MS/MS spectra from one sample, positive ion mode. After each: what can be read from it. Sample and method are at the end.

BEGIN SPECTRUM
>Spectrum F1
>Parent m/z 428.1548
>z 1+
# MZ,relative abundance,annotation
329.102,38,C18H17O6+
329.139,30,
347.112,59,C18H19O7+
365.123,39,C18H21O8+
375.108,68,C19H19O8+
375.145,35,
393.119,100,C19H21O9+
393.157,28,
411.127,70,
428.158,29,precursor
END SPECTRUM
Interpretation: Ion C19H26NO10+, likely [M+NH4]+ of C19H22O10; structure open. tR 3.1 min.

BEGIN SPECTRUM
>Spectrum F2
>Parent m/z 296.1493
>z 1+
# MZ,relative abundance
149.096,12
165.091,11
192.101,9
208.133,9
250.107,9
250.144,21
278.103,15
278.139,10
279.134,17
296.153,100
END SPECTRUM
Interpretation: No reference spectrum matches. Formula: undetermined. Losses from the precursor: H2O to 278.139, CH2O2 to 250.144, C2H6O to 250.107. By mass alone: 149.096 C10H13O+. tR 3.1 min.

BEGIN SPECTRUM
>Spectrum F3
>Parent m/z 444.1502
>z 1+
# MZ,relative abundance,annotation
317.102,40,C17H17O6+
345.096,49,C18H17O7+
345.134,51,
363.107,63,C18H19O8+
373.129,45,
381.116,46,
391.101,70,C19H19O9+
391.140,67,
409.106,100,
409.154,45,
END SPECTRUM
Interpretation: Ion C19H26NO11+, likely [M+NH4]+ of C19H22O11; structure open. tR 3.1 min.

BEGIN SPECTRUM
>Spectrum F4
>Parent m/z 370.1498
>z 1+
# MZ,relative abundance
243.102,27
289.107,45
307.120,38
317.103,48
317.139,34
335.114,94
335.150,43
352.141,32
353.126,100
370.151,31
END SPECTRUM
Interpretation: Composition C17H24NO8+; not identified further. tR 3.2 min.

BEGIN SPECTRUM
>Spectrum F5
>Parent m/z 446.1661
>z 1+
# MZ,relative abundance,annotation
301.107,40,C17H17O5+
319.118,38,C17H19O6+
329.102,31,C18H17O6+
347.112,67,C18H19O7+
365.123,66,C18H21O8+
375.105,58,
383.137,35,
393.118,100,C19H21O9+
393.157,33,
411.129,96,C19H23O10+
END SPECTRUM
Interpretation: Ion formula probably C19H28NO11+. tR 3.2 min.

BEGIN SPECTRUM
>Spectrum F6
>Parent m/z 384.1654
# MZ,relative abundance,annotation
285.112,38,C17H17O4+
303.123,47,C17H19O5+
321.135,33,
331.118,58,C18H19O6+
349.092,42,
349.130,100,
366.113,27,
367.103,27,
367.143,88,
384.160,36,
END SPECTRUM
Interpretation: Ion C18H26NO8+, likely [M+NH4]+ of C18H22O8; structure open. tR 3.2 min.

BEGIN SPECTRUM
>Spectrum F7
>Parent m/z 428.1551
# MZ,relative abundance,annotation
301.107,29,C17H17O5+
329.102,45,C18H17O6+
329.139,31,
347.112,65,C18H19O7+
365.124,47,C18H21O8+
375.107,60,C19H19O8+
375.145,45,
393.118,100,C19H21O9+
393.156,41,
411.123,57,
END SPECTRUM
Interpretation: Ion C19H26NO10+, likely [M+NH4]+ of C19H22O10; structure open. tR 3.2 min.

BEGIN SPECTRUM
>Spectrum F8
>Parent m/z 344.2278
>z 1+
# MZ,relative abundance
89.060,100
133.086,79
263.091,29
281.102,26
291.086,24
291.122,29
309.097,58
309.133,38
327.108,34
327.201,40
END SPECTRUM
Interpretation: Likely heptaethylene glycol, OCCOCCOCCOCCOCCOCCOCCO or a close isomer (C14H30O8, [M+NH4]+). Much of the strong signal is not assigned to this ion. tR 3.2 min.

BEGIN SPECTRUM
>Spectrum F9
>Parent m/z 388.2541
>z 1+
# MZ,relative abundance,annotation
89.060,100,C4H9O2+
133.086,68,C6H13O3+
177.112,18,C8H17O4+
289.107,8,
307.117,10,
317.102,5,
325.128,5,
335.112,11,
353.123,13,
371.227,25,C16H35O9+
END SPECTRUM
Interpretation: Tentatively Octaethylene glycol, OCCOCCOCCOCCOCCOCCOCCOCCO (C16H34O9, [M+NH4]+). Class: Organooxygen compounds. tR 3.3 min.
Candidates for C16H34O9 [M+NH4]+, with the chance of each: Octaethylene glycol, OCCOCCOCCOCCOCCOCCOCCOCCO (61%) | something else (39%)

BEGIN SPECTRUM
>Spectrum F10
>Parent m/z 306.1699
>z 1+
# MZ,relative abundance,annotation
96.081,9,C6H10N+
228.138,5,C15H18NO+
253.107,4,
256.133,7,C16H18NO2+
260.165,4,C16H22NO2+
262.181,3,C16H24NO2+
271.117,5,
274.145,14,
288.159,12,C17H22NO3+
306.170,100,precursor
END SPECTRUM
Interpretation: Ion C17H24NO4+, likely [M+H]+ of C17H23NO4; structure open. tR 3.3 min.

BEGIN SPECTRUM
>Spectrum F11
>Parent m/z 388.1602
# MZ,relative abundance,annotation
89.060,100,C4H9O2+
133.086,68,C6H13O3+
177.112,18,C8H17O4+
289.107,6,C16H17O5+
307.118,7,C16H19O6+
317.102,4,C17H17O6+
335.112,9,C17H19O7+
353.123,11,C17H21O8+
371.134,4,C17H23O9+
371.228,28,
END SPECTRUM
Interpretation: Ion C17H26NO9+, likely [M+NH4]+ of C17H22O9; structure open. tR 3.3 min.

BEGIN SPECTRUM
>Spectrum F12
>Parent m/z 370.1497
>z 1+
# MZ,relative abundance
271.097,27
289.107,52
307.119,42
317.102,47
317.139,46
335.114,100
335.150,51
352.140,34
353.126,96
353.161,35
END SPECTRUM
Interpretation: Composition C17H24NO8+; not identified further. tR 3.3 min.

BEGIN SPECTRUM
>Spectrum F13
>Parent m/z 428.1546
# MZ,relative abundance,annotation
301.107,33,C17H17O5+
329.102,36,C18H17O6+
329.139,36,
347.113,64,C18H19O7+
365.124,41,C18H21O8+
375.107,59,C19H19O8+
375.145,40,
393.119,100,C19H21O9+
393.157,39,
411.124,58,
END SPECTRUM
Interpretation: Ion C19H26NO10+, likely [M+NH4]+ of C19H22O10; structure open. tR 3.3 min.

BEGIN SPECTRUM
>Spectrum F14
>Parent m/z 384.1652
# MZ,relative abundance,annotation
285.112,34,C17H17O4+
303.123,43,C17H19O5+
321.134,29,C17H21O6+
331.118,65,C18H19O6+
349.092,32,
349.129,100,
366.112,26,
367.103,27,
367.142,75,
384.161,35,precursor
END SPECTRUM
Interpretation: Ion C18H26NO8+, likely [M+NH4]+ of C18H22O8; structure open. tR 3.3 min.

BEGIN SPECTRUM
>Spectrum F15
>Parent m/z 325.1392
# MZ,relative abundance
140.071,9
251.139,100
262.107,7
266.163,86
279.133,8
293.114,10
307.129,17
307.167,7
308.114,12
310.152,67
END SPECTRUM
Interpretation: Ion formula probably C15H21N2O6+. tR 3.3 min.

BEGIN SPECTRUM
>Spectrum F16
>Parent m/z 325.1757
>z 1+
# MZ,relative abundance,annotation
124.076,12,C7H10NO+
251.139,11,C13H19N2O3+
262.108,12,C14H16NO4+
275.103,13,
280.118,10,C14H18NO5+
293.113,16,
307.128,34,
307.165,12,C16H23N2O4+
308.114,27,
325.177,100,precursor
END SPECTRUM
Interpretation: Ion formula probably C16H25N2O5+. tR 3.4 min.

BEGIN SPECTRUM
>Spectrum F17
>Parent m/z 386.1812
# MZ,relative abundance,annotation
287.128,47,C17H19O4+
305.102,62,C16H17O6+
305.138,45,C17H21O5+
323.113,56,C16H19O7+
333.097,61,
333.134,72,C18H21O6+
351.107,100,
351.145,79,C18H23O7+
369.119,65,
369.156,37,
END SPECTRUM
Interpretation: Ion C18H28NO8+, likely [M+NH4]+ of C18H24O8; structure open. tR 3.4 min.

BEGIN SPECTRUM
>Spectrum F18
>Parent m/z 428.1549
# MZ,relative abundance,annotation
301.107,31,C17H17O5+
329.101,37,C18H17O6+
329.139,38,
347.112,57,C18H19O7+
365.124,45,C18H21O8+
375.107,59,C19H19O8+
375.145,48,
393.118,100,C19H21O9+
393.157,57,
411.123,57,
END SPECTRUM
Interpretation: Ion C19H26NO10+, likely [M+NH4]+ of C19H22O10; structure open. tR 3.4 min.

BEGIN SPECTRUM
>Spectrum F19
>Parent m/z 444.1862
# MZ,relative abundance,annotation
345.096,52,C18H17O7+
345.134,63,C19H21O6+
363.107,74,C18H19O8+
363.145,55,C19H23O7+
373.128,65,C20H21O7+
381.114,48,
391.101,71,
391.139,98,C20H23O8+
409.112,92,
409.151,100,
END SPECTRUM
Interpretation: Ion C20H30NO10+, likely [M+NH4]+ of C20H26O10; structure open. tR 3.4 min.

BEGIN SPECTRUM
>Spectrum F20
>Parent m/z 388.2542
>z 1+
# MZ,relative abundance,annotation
87.044,4,
89.060,100,C4H9O2+ from *CCOCCO
133.086,70,C6H13O3+ from *CCOCCOCCO
177.112,19,C8H17O4+ from *CCOCCOCCOCCO
283.175,3,
289.107,4,
307.117,4,
335.112,5,
353.123,8,
371.227,28,C16H35O9+
END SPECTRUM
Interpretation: [M+NH4]+ of C16H34O9, probably Octaethylene glycol, OCCOCCOCCOCCOCCOCCOCCOCCO. Class: Organooxygen compounds. tR 3.4 min.
Candidates for C16H34O9 [M+NH4]+, with the chance of each: Octaethylene glycol, OCCOCCOCCOCCOCCOCCOCCOCCO (88%) | something else (12%)

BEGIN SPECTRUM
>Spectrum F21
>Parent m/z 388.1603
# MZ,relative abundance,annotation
87.044,4,
89.060,100,C4H9O2+
133.086,71,C6H13O3+
177.112,19,C8H17O4+
283.175,3,
307.117,4,
327.201,3,
335.112,5,C17H19O7+
353.123,6,C17H21O8+
371.228,28,
END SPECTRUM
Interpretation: Ion C17H26NO9+, likely [M+NH4]+ of C17H22O9; structure open. tR 3.5 min.

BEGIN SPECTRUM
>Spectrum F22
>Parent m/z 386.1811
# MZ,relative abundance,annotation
287.128,41,C17H19O4+
305.102,56,C16H17O6+
305.138,42,C17H21O5+
323.113,47,C16H19O7+
333.097,53,
333.133,77,C18H21O6+
351.107,100,
351.145,74,C18H23O7+
369.119,56,
369.156,38,C18H25O8+
END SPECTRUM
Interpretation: Ion C18H28NO8+, likely [M+NH4]+ of C18H24O8; structure open. tR 3.5 min.

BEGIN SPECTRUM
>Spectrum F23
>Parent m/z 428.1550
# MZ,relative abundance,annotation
301.107,40,C17H17O5+
329.102,45,C18H17O6+
329.138,45,
347.112,67,C18H19O7+
365.123,51,C18H21O8+
375.107,64,C19H19O8+
375.145,54,
393.118,100,C19H21O9+
393.156,58,
411.122,60,
END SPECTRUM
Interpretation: Ion C19H26NO10+, likely [M+NH4]+ of C19H22O10; structure open. tR 3.5 min.

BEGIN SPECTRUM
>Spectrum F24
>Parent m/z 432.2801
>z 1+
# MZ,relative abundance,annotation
87.044,6,C4H7O2+
89.060,100,C4H9O2+
133.086,67,C6H13O3+
177.112,18,C8H17O4+
333.133,4,
351.107,5,
379.101,4,
379.139,5,
397.112,6,
415.253,18,C18H39O10+
END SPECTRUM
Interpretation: Likely Nonaethylene glycol, OCCOCCOCCOCCOCCOCCOCCOCCOCCO or a close isomer (C18H38O10, [M+NH4]+). Class: Organooxygen compounds. tR 3.6 min.
Candidates for C18H38O10 [M+NH4]+, with the chance of each: Nonaethylene glycol, OCCOCCOCCOCCOCCOCCOCCOCCOCCO (47%) | something else (53%)

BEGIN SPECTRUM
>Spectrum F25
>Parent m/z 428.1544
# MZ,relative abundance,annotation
329.102,37,C18H17O6+
329.139,37,
347.112,58,C18H19O7+
347.149,36,
365.123,46,C18H21O8+
375.107,50,C19H19O8+
375.144,63,
393.118,100,C19H21O9+
393.156,60,
411.122,52,
END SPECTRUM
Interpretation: Ion C19H26NO10+, likely [M+NH4]+ of C19H22O10; structure open. tR 3.7 min.

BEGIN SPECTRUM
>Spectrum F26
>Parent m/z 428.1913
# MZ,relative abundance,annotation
329.138,37,C19H21O5+
347.112,60,C18H19O7+
347.149,40,C19H23O6+
357.134,33,C20H21O6+
365.123,38,C18H21O8+
375.106,51,
375.144,53,C20H23O7+
393.118,100,
393.156,52,
411.121,52,
END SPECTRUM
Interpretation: Ion C20H30NO9+, likely [M+NH4]+ of C20H26O9; structure open. tR 3.7 min.

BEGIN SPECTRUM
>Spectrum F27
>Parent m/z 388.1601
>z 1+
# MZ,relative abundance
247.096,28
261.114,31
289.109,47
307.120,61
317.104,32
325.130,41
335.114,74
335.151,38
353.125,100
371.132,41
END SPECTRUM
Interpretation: Ion formula probably C17H26NO9+. A better scan would help confirm this. tR 3.7 min.

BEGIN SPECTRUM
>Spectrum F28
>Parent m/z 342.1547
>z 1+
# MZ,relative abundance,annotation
80.050,44,C5H6N+
117.055,45,C5H9O3+
208.119,34,
250.130,100,
261.112,37,C15H17O4+
282.134,42,C14H20NO5+
289.107,34,C16H17O5+
307.118,80,C16H19O6+
324.172,33,
325.130,67,
END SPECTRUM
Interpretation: Composition C16H24NO7+; not identified further. tR 3.7 min.

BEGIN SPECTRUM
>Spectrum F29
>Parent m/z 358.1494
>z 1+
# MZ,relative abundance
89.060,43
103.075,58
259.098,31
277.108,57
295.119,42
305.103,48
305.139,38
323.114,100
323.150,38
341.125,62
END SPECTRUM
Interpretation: Ion C16H24NO8+, likely [M+NH4]+ of C16H20O8; structure open. tR 3.7 min.

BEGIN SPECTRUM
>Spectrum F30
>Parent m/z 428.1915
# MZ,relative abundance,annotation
329.101,37,C18H17O6+
329.139,49,C19H21O5+
347.112,61,C18H19O7+
347.149,45,C19H23O6+
365.123,41,C18H21O8+
375.106,56,
375.144,68,C20H23O7+
393.117,100,
393.155,77,C20H25O8+
411.120,49,
END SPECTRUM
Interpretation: Ion C20H30NO9+, likely [M+NH4]+ of C20H26O9; structure open. tR 3.8 min.

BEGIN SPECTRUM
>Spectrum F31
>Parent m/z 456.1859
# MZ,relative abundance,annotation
97.028,90,C5H5O2+
109.028,34,C6H5O2+
127.039,100,C6H7O3+
141.055,25,C7H9O3+
201.075,52,C9H13O5+
233.101,23,C10H17O6+
375.144,23,C20H23O7+
403.138,30,C21H23O8+
421.154,43,
439.170,22,
END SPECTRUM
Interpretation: Ion formula probably C21H30NO10+. tR 3.9 min.
Candidates for C21H26O10 [M+NH4]+, with the chance of each: CC(=O)OCC1OC(Oc2ccc(C)cc2)C(OC(C)=O)C(OC(C)=O)C1OC(C)=O (4%) | CC(=O)OCC1OC(OCc2ccccc2)C(OC(C)=O)C(OC(C)=O)C1OC(C)=O (3%) | CC(=O)OCC1OC(Oc2ccccc2C)C(OC(C)=O)C(OC(C)=O)C1OC(C)=O (3%) | CC(=O)OCC1OC(OC(C)=O)C(OCc2ccccc2)C(OC(C)=O)C1OC(C)=O (3%) | something else (87%)

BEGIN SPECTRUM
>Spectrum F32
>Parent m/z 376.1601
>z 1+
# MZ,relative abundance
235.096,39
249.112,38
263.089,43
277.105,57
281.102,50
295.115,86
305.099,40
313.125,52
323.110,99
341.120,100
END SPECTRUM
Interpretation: Composition C16H26NO9+; not identified further. A better scan would help confirm this. tR 3.9 min.

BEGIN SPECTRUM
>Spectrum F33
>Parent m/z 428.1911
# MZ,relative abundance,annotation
329.138,52,C19H21O5+
347.112,66,C18H19O7+
347.149,53,C19H23O6+
357.133,39,C20H21O6+
365.123,44,C18H21O8+
375.106,55,
375.144,81,C20H23O7+
393.117,100,
393.155,95,C20H25O8+
411.120,55,
END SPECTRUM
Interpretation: Ion C20H30NO9+, likely [M+NH4]+ of C20H26O9; structure open. tR 3.9 min.

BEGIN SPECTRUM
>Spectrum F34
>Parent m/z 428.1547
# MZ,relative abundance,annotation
101.060,53,C5H9O2+
329.138,67,
347.112,65,C18H19O7+
347.149,57,
365.123,52,C18H21O8+
375.106,59,
375.144,85,
393.117,97,C19H21O9+
393.155,100,
411.128,56,C19H23O10+
END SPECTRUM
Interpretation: Composition C19H26NO10+; not identified further. tR 4.0 min.

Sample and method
Source given for the study: Ocean Environmental Samples
Acquired on: Q Exactive
Study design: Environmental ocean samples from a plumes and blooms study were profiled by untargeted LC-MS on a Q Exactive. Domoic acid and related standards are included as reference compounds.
Method: Q Exactive LC-MS
Study: 220420 PlumesBlooms EnvMetabOrbi
Repository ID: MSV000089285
